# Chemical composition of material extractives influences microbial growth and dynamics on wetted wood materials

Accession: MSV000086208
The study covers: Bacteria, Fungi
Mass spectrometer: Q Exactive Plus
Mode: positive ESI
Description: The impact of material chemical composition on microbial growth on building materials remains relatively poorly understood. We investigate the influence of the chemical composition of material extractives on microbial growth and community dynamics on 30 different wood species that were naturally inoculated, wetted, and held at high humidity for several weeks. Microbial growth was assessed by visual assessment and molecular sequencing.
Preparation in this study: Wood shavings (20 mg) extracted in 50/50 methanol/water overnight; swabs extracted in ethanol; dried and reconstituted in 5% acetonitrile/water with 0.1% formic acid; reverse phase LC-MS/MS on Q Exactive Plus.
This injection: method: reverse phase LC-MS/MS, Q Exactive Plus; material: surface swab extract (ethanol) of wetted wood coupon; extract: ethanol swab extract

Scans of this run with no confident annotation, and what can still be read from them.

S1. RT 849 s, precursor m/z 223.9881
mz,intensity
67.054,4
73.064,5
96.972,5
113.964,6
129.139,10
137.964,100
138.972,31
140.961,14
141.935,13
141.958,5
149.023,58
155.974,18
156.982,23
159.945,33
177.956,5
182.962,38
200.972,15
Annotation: Reads as inorganic or metal-containing ion. Estimated probability 0.80.

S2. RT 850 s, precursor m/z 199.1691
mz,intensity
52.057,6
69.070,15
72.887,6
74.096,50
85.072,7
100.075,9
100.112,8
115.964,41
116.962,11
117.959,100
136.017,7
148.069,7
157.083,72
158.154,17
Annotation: Ion C12H23O2+, likely [M+H]+ of C12H22O2; structure open. Some main peaks are unassigned, so the spectrum may be mixed.

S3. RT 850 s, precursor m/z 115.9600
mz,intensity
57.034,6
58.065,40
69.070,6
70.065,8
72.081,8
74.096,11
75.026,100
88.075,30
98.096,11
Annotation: Not annotated.

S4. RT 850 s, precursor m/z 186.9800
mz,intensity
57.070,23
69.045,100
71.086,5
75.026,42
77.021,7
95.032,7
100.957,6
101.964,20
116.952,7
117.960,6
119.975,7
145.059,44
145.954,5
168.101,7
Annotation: Reads as inorganic or metal-containing ion. This scan alone may not settle the call. Estimated probability 0.76.

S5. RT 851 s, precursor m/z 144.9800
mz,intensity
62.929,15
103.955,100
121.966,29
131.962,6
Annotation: Reads as inorganic or metal-containing ion. Estimated probability 0.80.

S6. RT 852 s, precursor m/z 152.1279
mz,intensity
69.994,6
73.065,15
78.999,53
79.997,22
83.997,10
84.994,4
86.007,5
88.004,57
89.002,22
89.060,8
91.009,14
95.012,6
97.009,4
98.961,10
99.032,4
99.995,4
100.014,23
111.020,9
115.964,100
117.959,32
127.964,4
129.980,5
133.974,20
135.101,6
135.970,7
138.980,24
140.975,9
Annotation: Composition C6H18NO3+; not identified further. Some main peaks are unassigned, so the spectrum may be mixed.

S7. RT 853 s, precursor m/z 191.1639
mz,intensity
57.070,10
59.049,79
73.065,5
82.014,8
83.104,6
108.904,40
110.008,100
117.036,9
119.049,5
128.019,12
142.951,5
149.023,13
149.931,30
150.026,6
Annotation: Ion C10H23O3+, likely [M+H]+ of C10H22O3; structure open. Some main peaks are unassigned, so the spectrum may be mixed.

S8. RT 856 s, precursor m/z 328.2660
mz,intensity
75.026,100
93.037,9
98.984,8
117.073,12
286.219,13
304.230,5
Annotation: Tentative formulas, best first: C19H38NOS+ (score 0.31, explains 69%). Neutral losses: C3H6 to 286.219.

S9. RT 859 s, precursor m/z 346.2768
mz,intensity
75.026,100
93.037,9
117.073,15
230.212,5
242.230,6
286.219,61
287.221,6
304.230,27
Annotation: Tentative formulas, best first: C19H40NO2S+ (score 0.24, explains 84%). Neutral losses: C3H6 to 304.230.

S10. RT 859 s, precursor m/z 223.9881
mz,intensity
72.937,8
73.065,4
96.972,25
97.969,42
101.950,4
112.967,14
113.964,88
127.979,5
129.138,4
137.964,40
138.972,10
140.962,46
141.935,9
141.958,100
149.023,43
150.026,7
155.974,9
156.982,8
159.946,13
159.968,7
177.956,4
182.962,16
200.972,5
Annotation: Reads as inorganic or metal-containing ion. Estimated probability 0.80.

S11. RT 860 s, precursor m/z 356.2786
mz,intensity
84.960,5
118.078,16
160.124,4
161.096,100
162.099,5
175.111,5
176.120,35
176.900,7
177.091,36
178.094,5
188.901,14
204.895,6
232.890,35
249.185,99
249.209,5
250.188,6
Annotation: Tentative formulas, best first: C20H38NO4+ (score 0.10, explains 46%).

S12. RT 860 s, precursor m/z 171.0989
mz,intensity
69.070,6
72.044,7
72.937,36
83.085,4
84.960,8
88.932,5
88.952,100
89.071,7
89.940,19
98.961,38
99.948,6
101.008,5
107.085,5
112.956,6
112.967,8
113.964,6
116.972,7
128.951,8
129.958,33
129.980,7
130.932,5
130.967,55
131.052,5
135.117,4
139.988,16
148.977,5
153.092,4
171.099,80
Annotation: Tentative composition C7H16NaO3+. Another ion of the same compound would help confirm this. Some main peaks are unassigned, so the spectrum may be mixed.

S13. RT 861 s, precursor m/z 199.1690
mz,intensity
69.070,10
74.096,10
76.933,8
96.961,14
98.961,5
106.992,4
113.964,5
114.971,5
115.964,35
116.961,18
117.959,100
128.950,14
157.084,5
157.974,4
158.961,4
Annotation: Tentative composition C12H23O2+. Some main peaks are unassigned, so the spectrum may be mixed.

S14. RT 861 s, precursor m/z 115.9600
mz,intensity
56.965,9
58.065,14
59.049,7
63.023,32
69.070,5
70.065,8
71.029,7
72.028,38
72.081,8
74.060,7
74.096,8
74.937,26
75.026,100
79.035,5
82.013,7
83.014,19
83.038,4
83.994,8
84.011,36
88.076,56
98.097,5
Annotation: No confident match or formula.

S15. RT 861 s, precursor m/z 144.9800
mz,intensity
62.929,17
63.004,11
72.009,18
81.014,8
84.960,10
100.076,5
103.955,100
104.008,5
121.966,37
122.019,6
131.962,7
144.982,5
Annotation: Reads as inorganic or metal-containing ion. Estimated probability 0.80.
